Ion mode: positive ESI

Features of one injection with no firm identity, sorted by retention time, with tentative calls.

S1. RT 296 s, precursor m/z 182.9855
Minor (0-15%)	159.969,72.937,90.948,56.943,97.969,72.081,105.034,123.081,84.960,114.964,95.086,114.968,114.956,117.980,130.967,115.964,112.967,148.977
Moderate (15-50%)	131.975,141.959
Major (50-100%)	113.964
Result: Reads as inorganic or metal-containing ion. Estimated probability 0.80.

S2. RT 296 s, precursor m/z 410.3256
Minor (0-15%)	81.070 [C6H9+],215.180 [C16H23+ (C8H21NO4 lost)],135.117 [C10H15+],339.268 [C24H35O+ (H9NO3 lost)],95.085 [C7H11+],221.154 [C14H21O2+ (C10H23NO2 lost)],261.185,247.169,149.133 [C11H17+],161.132 [C12H17+],147.117 [C11H15+],243.210,321.258 [C24H33+ (H11NO4 lost)],189.164 [C14H21+],175.149 [C13H19+],109.101 [C8H13+],107.086 [C8H11+],145.102 [C11H13+],410.324 [C24H44NO4+ (precursor)],275.200,119.086 [C9H11+],181.123 [C11H17O2+],83.086 [C6H11+],121.101 [C9H13+],133.101 [C10H13+]
Moderate (15-50%)	358.282,167.086 [C13H11+]
Major (50-100%)	357.279 [C24H37O2+ (2 H2O + NH3 lost)]
Result: Likely ChenoDeoxyCholic acid, CC(CCC(=O)O)C1CCC2C3C(O)CC4CC(O)CCC4(C)C3CCC12C or a close isomer (C24H40O4, [M+NH4]+). Class: Steroids and steroid derivatives. Estimated probability 0.83.
Structure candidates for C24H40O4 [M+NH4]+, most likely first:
Deoxycholic acid, CC(CCC(=O)O)C1CCC2C3CCC4CC(O)CCC4(C)C3CC(O)C12C (0.20)
Hyodeoxycholic acid, CC(CCC(=O)O)C1CCC2C3CC(O)C4CC(O)CCC4(C)C3CCC12C (0.15)
ChenoDeoxyCholic acid, CC(CCC(=O)O)C1CCC2C3C(O)CC4CC(O)CCC4(C)C3CCC12C (0.11)
CC(CCC(=O)O)C1CCC2C3CCC4CC(O)CCC4(C)C3C(O)CC12C (0.07)
1beta,3alpha-Dihydroxy-5beta-cholan-24-oic Acid, CC(CCC(=O)O)C1CCC2C3CCC4CC(O)CC(O)C4(C)C3CCC12C (0.04)
other (0.43)

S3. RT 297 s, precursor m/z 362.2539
Minor (0-15%)	169.086 [C9H13O3+ (C9H23NO3 lost)],187.097 [C9H15O4+ (C9H21NO2 lost)],95.086 [C7H11+],123.080 [C8H11O+],91.889,97.065 [C6H9O+],97.101 [C7H13+],69.070 [C5H9+],183.102 [C10H15O3+ (C8H21NO3 lost)],155.107 [C9H15O2+],141.091 [C8H13O2+],171.102 [C9H15O3+ (C9H21NO3 lost)],111.081 [C7H11O+],101.060 [C5H9O2+],109.101 [C8H13+],119.086 [C9H11+],81.070 [C6H9+],99.044 [C5H7O2+],55.018 [C3H3O+]
Moderate (15-50%)	189.113 [C9H17O4+ (C9H19NO2 lost)],165.091 [C10H13O2+ (C8H23NO4 lost)],137.096 [C9H13O+],226.952,201.113 [C10H17O4+ (C8H19NO2 lost)],139.112 [C9H15O+],125.097 [C8H13O+]
Major (50-100%)	90.977,158.964
Result: Ion formula probably C18H36NO6+. Estimated probability 0.63.

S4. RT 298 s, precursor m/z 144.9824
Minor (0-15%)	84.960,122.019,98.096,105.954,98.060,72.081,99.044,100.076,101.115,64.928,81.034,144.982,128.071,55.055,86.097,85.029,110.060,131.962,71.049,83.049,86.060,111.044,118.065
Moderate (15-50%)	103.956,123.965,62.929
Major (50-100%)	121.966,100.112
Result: Reads as inorganic or metal-containing ion. A better scan would help confirm this. Estimated probability 0.78.

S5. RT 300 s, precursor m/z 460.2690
Minor (0-15%)	120.089,107.086 [C8H11+],69.034 [C4H5O+],95.086,136.084,133.065,419.216,111.044,81.070,165.091,129.055,135.117,90.977,137.089,69.910,147.117,286.986,133.101,76.047,69.070,87.044,454.035,79.026,280.039,73.029,76.035
Moderate (15-50%)	135.081 [C9H11O+]
Major (50-100%)	119.086 [C9H11+]
Result: Ion formula C26H38NO6+; adduct and structure open. A better scan would help confirm this. Estimated probability 0.95.

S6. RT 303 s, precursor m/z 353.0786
Minor (0-15%)	90.977,87.044 [C4H7O2+],158.964,80.948,121.101 [C9H13+],95.086 [C7H11+],83.086,82.945,81.070,308.899,290.691,133.102,119.070,89.060,101.096,307.298,215.777,68.037,87.106,102.983,123.081,53.042,56.019
Moderate (15-50%)	353.079 [C18H18KO5+ (precursor)],59.050 [C3H7O+]
Major (50-100%)	103.075 [C5H11O2+]
Result: [M+K]+ of C18H18O5, probably Diethylene glycol dibenzoate, O=C(OCCOCCOC(=O)c1ccccc1)c1ccccc1. Another ion of the same compound would help confirm this. Estimated probability 0.71.

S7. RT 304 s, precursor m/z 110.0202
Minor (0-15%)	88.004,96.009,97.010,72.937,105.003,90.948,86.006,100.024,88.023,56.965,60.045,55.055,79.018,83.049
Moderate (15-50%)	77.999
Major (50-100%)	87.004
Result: Reads as magnesium adduct ion (MgC2H4N3O+). A better scan would help confirm this. Estimated probability 0.89.

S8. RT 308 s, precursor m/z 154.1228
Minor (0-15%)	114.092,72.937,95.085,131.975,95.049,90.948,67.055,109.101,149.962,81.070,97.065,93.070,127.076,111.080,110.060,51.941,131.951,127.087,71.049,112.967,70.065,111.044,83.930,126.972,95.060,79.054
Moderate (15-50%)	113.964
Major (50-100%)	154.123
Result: Ion formula probably C9H16NO+.

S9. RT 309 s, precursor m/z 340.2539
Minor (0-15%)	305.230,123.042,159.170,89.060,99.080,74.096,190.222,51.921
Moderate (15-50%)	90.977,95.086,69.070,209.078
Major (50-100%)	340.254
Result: Ion formula probably C18H36NaO4+. The selected precursor is its M+1 isotope peak.

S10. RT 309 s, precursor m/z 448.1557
Minor (0-15%)	295.113,214.067 [C13H9FNO+],320.108,213.071 [C14H10FO+],360.103,185.077 [C13H10F+],124.028,269.061 [C16H10FO3+ (C10H13NO2 lost)],136.040 [C7H6NO2+],197.077 [C14H10F+],71.049 [C4H7O+],111.064,311.126,332.108,165.091,97.065,242.070,312.130,196.076,90.977,142.939,83.049,165.070,109.065
Moderate (15-50%)	110.060 [C6H8NO+],120.045 [C7H6NO+],241.066
Major (50-100%)	123.024 [C7H4FO+]
Result: Ion formula probably C26H23FNO5+. Estimated probability 0.72.

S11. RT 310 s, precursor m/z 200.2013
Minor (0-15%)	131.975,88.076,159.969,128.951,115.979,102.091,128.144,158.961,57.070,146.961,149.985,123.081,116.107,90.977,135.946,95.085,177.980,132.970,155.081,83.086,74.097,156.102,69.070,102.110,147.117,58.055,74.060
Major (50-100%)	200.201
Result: C12H26NO+; most likely C12H25NO as [M+H]+. No structure assigned.

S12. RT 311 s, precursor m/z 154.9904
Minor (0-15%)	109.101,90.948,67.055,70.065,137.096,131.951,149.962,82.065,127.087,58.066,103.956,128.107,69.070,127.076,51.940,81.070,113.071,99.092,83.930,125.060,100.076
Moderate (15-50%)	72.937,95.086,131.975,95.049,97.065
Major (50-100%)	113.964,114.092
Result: Reads as iron adduct ion (FeC4H7N2O+). Estimated probability 0.96.

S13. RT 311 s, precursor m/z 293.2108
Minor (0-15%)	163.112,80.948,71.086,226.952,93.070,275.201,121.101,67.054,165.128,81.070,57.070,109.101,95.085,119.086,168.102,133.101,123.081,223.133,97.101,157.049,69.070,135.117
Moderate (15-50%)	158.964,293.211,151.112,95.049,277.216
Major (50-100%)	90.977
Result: Ion formula C18H29O3+; adduct and structure open. A better scan would help confirm this. Much of the strong signal is not assigned to this ion.

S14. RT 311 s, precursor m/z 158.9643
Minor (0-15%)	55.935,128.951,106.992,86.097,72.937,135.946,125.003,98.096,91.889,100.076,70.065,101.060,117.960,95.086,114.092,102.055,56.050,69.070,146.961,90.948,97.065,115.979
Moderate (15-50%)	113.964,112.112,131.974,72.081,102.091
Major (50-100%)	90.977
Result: Reads as inorganic or metal-containing ion. A better scan would help confirm this. Estimated probability 0.78.

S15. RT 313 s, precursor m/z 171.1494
Minor (0-15%)	148.977,93.070 [C7H9+ (C2H10N2O lost)],55.055 [C4H7+ (C5H12N2O lost)],125.096 [C8H13O+ (CH6N2 lost)],149.940,84.044 [C4H6NO+ (C5H13N lost)],126.092 [C7H12NO+ (C2H7N lost)],86.096 [C5H12N+ (C4H7NO lost)],67.055 [C5H7+ (C4H12N2O lost)],132.004,83.086 [C6H11+ (C3H8N2O lost)],69.070 [C5H9+ (C4H10N2O lost)],91.889,101.116,72.081 [C4H10N+ (C5H9NO lost)],60.045 [C2H6NO+ (C7H13N lost)]
Moderate (15-50%)	72.045 [C3H6NO+ (C6H13N lost)],150.014,88.953,154.123 [C9H16NO+ (NH3 lost)],111.081 [C7H11O+ (C2H8N2 lost)],130.967,109.101 [C8H13+ (CH6N2O lost)],130.050,122.020
Major (50-100%)	100.112 [C6H14N+ (C3H5NO lost)],171.149 [C9H19N2O+ (precursor)],89.071 [C3H9N2O+ (C6H10 lost)]
Result: C9H19N2O+; most likely C9H18N2O as [M+H]+. No structure assigned. Class: Carboxylic acids and derivatives. Estimated probability 0.87.

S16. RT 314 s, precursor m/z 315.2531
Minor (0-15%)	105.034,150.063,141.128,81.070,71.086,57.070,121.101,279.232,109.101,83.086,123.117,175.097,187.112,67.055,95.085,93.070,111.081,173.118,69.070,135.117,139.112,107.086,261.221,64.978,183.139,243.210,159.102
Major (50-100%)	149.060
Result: Ion formula C18H35O4+; adduct and structure open.

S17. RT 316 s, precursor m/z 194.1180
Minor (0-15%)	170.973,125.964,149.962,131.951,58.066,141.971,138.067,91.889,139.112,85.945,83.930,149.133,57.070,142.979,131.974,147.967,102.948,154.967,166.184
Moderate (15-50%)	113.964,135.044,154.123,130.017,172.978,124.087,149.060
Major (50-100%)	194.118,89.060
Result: Ion formula probably C11H16NO2+.

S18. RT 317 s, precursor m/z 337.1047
Minor (0-15%)	123.081 [C8H11O+],209.079,81.070 [C6H9+],119.086 [C9H11+],95.086 [C7H11+],151.075 [C9H11O2+ (C9H7NaO3 lost)],64.978,71.086 [C5H11+],83.085 [C6H11+],117.117,225.168,69.941
Major (50-100%)	337.105 [C18H18NaO5+ (precursor)]
Result: Ion formula probably C18H18NaO5+. Estimated probability 0.64.

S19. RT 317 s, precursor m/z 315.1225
Minor (0-15%)	105.034 [C7H5O+ benzoyl],150.063,95.086,81.070,109.101,57.070,64.978,123.117,279.232,83.086,187.112,69.070,67.055,90.977,135.117,71.086,93.070,97.065,123.080,121.101,99.081,178.946,133.101,97.101
Major (50-100%)	149.060 [C9H9O2+ (*CCOC(=O)c1ccccc1)]
Result: [M+H]+ of C18H18O5, probably Diethylene glycol dibenzoate, O=C(OCCOCCOC(=O)c1ccccc1)c1ccccc1. Estimated probability 0.83.
Structure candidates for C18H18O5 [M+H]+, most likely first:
Diethylene glycol dibenzoate, O=C(OCCOCCOC(=O)c1ccccc1)c1ccccc1 (0.83)
other (0.17)
